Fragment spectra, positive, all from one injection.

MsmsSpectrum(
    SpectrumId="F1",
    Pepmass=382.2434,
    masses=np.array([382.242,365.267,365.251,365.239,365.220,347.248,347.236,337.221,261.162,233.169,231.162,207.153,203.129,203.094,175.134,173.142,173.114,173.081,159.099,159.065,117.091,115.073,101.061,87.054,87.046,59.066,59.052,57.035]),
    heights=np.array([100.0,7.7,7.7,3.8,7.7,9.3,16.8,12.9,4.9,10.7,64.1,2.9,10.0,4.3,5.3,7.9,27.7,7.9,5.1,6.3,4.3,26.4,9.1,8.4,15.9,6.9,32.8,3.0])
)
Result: Neutral losses: CH3NO to 337.221. Small ions: 117.091 C6H13O2+. It comes off at 16.9 min.

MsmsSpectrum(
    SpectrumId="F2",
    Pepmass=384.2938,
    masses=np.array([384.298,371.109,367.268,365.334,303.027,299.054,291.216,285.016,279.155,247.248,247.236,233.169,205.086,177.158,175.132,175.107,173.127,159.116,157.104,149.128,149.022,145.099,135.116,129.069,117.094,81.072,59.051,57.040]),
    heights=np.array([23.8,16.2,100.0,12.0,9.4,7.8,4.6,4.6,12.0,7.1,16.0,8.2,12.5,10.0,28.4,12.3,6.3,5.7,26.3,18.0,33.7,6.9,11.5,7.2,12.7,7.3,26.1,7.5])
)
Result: Neutral losses: NH3 to 367.268. Small ions: 159.116 C12H15+, 149.128 C6H17N2O2+, 135.116 C10H15+. It comes off at 17.8 min.

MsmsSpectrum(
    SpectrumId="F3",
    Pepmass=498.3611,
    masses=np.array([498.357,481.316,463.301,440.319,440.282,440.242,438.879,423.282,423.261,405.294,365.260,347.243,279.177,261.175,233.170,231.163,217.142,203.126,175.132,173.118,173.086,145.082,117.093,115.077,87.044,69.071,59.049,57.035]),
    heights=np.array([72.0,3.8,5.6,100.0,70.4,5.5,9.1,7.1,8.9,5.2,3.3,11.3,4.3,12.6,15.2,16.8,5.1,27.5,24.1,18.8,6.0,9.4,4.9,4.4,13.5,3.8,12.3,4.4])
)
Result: Small ions: 87.044 C4H7O2+, 59.049 C3H7O+. It comes off at 16.3 min.

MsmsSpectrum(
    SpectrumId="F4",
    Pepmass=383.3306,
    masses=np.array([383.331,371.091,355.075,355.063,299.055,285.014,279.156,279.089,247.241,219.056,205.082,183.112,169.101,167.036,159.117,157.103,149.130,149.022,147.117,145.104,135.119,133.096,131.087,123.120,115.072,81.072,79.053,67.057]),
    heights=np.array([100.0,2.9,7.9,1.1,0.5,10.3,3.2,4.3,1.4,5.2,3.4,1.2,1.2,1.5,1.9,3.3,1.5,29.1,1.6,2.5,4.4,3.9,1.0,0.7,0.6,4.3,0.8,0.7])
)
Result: Small ions: 159.117 C12H15+, 147.117 C11H15+. It comes off at 17.8 min.

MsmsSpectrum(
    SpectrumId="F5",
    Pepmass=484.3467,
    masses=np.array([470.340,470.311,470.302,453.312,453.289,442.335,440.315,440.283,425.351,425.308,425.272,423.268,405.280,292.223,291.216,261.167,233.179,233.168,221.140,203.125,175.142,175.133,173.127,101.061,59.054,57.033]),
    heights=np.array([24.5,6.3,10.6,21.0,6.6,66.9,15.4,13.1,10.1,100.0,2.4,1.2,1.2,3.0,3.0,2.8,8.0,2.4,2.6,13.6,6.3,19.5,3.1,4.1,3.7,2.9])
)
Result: Ranked ion formulas (unconfirmed): C27H50NO4S+ 0.09. Neutral losses: C2H2O to 442.335. It comes off at 17.3 min.

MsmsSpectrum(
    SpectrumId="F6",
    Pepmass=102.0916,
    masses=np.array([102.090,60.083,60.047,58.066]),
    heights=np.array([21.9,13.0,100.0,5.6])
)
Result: Tentative composition C5H12NO+. Some main peaks are unassigned, so the spectrum may be mixed. It comes off at 17.1 min.

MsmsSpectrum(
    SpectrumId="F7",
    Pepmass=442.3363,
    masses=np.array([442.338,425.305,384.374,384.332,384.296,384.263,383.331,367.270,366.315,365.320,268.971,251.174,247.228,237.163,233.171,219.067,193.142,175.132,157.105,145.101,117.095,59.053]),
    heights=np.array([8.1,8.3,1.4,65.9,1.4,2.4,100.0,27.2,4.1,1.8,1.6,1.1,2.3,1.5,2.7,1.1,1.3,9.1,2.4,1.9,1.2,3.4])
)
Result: Tentative composition C21H48NO8+. This scan alone may not settle the call. Some main peaks are unassigned, so the spectrum may be mixed. It comes off at 17.8 min.

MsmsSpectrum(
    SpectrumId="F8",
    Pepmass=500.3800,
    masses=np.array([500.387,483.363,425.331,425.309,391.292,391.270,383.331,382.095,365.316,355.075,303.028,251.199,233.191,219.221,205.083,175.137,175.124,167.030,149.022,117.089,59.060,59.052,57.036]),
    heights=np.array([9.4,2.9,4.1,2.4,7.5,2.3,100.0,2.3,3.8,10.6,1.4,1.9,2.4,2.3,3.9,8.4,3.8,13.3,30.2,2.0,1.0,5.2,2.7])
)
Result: Tentative composition C24H54NO9+. This spectrum alone may not be enough to confirm it. Some main peaks are unassigned, so the spectrum may be mixed. It comes off at 18.2 min.

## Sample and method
Sample origin: Mus musculus
Method: QTOF positive mode
Run type: standard
Material: lipid standards
Data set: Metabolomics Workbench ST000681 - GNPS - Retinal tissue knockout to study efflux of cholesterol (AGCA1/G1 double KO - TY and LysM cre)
